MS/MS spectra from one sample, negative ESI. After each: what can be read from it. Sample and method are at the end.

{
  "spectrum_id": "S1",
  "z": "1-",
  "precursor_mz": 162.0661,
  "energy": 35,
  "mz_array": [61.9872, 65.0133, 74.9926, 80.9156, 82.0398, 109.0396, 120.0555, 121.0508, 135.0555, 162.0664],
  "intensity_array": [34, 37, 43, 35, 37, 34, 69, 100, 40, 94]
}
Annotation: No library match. No formula scored well. Losses from the precursor: HCN to 135.0555, C2H2O to 120.0555. Low-mass fragments fit 121.0508 C4H9O4-. Eluted at 11.7 min.

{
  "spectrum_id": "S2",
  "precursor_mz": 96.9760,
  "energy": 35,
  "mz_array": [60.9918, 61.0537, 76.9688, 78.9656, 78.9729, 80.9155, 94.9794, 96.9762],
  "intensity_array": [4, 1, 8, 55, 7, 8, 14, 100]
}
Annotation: Reads as inorganic or metal-containing ion. The spectrum may be mixed. Eluted at 11.9 min.

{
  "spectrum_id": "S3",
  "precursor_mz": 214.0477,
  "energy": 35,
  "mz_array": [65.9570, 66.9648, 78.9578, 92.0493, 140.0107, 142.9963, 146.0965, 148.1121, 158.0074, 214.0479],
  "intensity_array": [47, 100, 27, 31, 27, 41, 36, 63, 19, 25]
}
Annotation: Tentative composition C5H13NO6P-. The spectrum may be mixed. Eluted at 12.0 min.

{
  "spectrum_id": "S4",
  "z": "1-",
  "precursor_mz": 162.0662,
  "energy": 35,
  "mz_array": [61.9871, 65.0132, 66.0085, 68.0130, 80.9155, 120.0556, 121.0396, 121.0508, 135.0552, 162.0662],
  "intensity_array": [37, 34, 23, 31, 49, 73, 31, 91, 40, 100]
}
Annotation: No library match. No formula scored well. Losses from the precursor: HCN to 135.0552, C2H2O to 120.0556. Low-mass fragments fit 121.0508 C4H9O4-. Eluted at 12.1 min.

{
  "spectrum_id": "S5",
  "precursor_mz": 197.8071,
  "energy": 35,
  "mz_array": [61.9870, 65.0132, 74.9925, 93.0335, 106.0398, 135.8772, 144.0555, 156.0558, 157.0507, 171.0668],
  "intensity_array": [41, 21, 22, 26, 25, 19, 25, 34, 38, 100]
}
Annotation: Reads as inorganic or metal-containing ion. This scan alone may not settle the call. Eluted at 11.9 min.

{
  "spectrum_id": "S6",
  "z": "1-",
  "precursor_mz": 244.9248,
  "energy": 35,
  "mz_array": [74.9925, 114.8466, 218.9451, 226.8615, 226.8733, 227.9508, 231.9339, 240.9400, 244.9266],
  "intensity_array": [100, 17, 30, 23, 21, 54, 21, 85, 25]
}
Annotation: Reads as inorganic or metal-containing ion. Eluted at 11.7 min.

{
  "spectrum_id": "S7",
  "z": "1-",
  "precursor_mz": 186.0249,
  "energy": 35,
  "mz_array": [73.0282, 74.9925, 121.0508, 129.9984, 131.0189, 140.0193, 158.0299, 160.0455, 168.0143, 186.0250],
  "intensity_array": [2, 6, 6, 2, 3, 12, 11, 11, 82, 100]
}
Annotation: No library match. No formula scored well. Losses from the precursor: H2O to 168.0143, CO to 158.0299, CH2O2 to 140.0193. Eluted at 12.3 min.

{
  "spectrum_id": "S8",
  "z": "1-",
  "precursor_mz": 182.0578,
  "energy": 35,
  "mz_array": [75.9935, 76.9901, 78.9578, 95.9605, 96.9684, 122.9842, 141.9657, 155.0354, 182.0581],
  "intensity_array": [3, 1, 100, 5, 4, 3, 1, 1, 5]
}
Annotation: Reads as inorganic or metal-containing ion. Eluted at 12.5 min.

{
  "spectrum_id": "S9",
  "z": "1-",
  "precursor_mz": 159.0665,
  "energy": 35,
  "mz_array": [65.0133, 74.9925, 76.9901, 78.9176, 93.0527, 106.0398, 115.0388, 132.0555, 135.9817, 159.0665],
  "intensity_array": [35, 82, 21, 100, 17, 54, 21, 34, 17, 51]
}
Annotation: Tentative composition C7H11O4-. This scan alone may not settle the call. Much of the strong signal is not assigned to this ion. The spectrum may be mixed. Eluted at 12.5 min.

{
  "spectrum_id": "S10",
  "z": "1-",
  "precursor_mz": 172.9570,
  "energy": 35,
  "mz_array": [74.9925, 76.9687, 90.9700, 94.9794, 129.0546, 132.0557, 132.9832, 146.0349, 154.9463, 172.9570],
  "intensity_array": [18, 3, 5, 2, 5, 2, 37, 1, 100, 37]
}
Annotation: Reads as inorganic or metal-containing ion. This scan alone may not settle the call. Eluted at 11.6 min.

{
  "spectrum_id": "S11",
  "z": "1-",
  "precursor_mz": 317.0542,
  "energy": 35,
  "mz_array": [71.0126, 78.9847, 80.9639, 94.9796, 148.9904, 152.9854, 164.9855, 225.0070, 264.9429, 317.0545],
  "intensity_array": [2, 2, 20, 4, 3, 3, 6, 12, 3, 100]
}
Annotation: The ion is C9H17O10S-. This scan alone may not settle the call. Eluted at 12.4 min.

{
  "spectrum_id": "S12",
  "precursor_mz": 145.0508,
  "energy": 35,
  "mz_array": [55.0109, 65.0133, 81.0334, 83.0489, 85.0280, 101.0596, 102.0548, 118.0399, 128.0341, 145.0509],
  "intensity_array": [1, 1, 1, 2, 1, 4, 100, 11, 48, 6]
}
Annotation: Tentative composition C6H9O4-. This scan alone may not settle the call. Much of the strong signal is not assigned to this ion. Eluted at 12.2 min.

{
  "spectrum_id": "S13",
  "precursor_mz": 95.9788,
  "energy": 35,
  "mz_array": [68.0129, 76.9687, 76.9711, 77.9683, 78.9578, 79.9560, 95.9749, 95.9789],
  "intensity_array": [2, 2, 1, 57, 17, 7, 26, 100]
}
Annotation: Reads as inorganic or metal-containing ion. Eluted at 12.5 min.

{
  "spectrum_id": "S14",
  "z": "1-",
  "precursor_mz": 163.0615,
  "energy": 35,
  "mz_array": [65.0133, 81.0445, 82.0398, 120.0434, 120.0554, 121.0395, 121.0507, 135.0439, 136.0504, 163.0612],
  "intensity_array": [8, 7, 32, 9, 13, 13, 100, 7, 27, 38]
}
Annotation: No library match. No formula scored well. Losses from the precursor: HCN to 136.0504, C2H2O to 121.0507, HNCO to 120.0554. Low-mass fragments fit 121.0507 C4H9O4-. Eluted at 12.3 min.

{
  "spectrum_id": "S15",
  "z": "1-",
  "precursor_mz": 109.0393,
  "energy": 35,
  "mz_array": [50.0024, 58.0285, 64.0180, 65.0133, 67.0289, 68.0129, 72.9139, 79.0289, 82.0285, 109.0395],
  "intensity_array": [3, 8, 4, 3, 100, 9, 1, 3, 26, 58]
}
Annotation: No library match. No formula scored well. Losses from the precursor: HCN to 82.0285, C2H2O to 67.0289. Eluted at 12.0 min.

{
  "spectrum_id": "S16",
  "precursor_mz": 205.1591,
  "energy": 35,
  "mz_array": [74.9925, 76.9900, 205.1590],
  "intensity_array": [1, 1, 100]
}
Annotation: Tentative composition C14H21O-. This scan alone may not settle the call. Eluted at 11.9 min.

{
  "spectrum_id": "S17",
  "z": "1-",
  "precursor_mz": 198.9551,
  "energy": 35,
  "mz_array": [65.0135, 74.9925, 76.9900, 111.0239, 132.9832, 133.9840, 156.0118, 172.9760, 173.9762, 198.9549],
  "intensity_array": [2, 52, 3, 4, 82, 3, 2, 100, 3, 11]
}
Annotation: Reads as inorganic or metal-containing ion. Eluted at 11.8 min.

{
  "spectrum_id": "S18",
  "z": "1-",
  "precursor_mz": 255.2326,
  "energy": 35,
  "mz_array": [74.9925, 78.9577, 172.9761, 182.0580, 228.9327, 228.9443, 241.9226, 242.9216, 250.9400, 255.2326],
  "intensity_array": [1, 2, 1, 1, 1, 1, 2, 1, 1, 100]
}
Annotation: Ion C16H31O2-, likely [M-H]- of C16H32O2; structure open. Eluted at 11.4 min.

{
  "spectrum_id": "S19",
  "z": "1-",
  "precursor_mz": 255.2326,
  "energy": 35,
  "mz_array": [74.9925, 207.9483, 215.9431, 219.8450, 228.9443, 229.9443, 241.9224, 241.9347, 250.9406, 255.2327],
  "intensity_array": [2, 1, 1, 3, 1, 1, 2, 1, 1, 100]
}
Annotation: Tentative composition C16H31O2-. Eluted at 11.8 min.

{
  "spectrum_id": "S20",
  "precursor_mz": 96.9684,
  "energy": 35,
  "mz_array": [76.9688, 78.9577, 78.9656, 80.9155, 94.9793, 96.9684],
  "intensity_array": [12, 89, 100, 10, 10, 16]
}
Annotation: Reads as inorganic or metal-containing ion. Eluted at 12.3 min.

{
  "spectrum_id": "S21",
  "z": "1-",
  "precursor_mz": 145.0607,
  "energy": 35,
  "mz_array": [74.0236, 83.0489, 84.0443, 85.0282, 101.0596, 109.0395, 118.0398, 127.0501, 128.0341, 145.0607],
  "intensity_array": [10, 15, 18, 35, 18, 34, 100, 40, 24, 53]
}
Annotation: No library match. No formula scored well. Losses from the precursor: NH3 to 128.0341, H2O to 127.0501, 2 H2O to 109.0395. Eluted at 11.7 min.

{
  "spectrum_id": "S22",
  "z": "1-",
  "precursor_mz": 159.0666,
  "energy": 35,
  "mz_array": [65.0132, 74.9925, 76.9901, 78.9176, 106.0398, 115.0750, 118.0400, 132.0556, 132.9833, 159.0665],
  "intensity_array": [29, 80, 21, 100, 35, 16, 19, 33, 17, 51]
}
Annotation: Tentative composition C7H11O4-. This scan alone may not settle the call. Much of the strong signal is not assigned to this ion. Eluted at 11.6 min.

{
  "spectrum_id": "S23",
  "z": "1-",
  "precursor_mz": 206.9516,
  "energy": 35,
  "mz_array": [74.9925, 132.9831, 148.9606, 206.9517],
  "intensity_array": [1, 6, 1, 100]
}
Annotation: Reads as inorganic or metal-containing ion. This scan alone may not settle the call. Eluted at 12.0 min.

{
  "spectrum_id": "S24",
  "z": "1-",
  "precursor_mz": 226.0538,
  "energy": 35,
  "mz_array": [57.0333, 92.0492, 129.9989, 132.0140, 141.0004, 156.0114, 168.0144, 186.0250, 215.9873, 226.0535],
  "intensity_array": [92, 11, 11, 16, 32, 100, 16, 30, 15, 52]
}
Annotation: The ion is C10H12NO3S-. This scan alone may not settle the call. Eluted at 12.2 min.

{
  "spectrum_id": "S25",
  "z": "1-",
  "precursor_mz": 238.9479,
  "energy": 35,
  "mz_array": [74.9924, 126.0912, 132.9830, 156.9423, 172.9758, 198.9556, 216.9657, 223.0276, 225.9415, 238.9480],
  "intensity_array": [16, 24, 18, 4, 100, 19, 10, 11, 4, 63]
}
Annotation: Reads as inorganic or metal-containing ion. Eluted at 12.6 min.

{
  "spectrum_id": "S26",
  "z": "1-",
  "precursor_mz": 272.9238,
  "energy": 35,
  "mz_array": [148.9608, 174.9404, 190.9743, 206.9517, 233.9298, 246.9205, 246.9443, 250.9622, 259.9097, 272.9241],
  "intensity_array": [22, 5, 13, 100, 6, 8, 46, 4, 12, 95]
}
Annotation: Reads as inorganic or metal-containing ion. Eluted at 12.0 min.

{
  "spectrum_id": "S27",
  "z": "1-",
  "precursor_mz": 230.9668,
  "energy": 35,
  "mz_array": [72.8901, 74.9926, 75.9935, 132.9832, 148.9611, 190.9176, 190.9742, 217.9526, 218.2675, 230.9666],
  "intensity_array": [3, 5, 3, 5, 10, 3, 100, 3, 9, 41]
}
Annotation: Reads as inorganic or metal-containing ion. Eluted at 11.7 min.

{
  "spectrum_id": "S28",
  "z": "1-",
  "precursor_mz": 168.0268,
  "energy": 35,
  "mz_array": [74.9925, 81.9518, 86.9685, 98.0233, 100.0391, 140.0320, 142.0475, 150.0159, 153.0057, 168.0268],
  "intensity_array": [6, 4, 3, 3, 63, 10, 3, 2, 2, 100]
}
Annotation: Probably not a sample metabolite as such: salt cluster ion, C5H7NO4Na-. Eluted at 12.1 min.

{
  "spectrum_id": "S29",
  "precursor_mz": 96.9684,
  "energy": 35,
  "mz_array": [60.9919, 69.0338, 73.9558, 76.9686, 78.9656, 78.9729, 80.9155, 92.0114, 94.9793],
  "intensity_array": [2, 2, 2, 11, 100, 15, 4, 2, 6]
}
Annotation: Reads as inorganic or metal-containing ion. Eluted at 11.7 min.

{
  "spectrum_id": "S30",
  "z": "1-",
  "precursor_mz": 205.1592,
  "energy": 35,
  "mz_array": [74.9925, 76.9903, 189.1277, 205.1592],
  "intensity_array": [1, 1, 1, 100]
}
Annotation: Tentative composition C14H21O-. Eluted at 12.3 min.

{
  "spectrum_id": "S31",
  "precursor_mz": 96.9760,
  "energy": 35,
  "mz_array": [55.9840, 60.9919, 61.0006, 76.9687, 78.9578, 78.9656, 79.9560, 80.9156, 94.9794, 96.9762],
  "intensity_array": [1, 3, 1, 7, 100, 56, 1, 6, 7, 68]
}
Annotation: Reads as inorganic or metal-containing ion. The spectrum may be mixed. Eluted at 12.5 min.

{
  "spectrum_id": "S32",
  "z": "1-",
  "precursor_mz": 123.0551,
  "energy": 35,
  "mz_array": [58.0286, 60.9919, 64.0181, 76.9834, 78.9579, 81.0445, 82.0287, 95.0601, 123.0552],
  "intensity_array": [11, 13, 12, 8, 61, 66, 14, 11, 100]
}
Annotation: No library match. No formula scored well. Losses from the precursor: CO to 95.0601, C2H2O to 81.0445. Eluted at 12.5 min.

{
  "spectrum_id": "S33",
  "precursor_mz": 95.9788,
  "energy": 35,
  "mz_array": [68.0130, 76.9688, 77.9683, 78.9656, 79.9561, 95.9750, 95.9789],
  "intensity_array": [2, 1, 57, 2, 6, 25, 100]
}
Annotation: Reads as inorganic or metal-containing ion. Eluted at 11.9 min.

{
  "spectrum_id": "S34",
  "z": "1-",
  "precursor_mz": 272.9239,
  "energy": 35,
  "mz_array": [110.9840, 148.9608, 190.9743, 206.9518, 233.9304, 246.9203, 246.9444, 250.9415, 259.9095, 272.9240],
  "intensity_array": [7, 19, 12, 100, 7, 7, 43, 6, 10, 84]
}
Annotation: Reads as inorganic or metal-containing ion. Eluted at 12.6 min.

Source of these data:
MS platform: Q Exactive
Sample metadata: material: marine particulate matter on filter; latitude and longitude as deposited: 48.15 N, 123.01 W; time: 0 hours; setting: Puget Sound seawater, 8 m depth, summer; method: HILIC negative mode DDA; treatment: unamended control (no labelled homarine)
Project: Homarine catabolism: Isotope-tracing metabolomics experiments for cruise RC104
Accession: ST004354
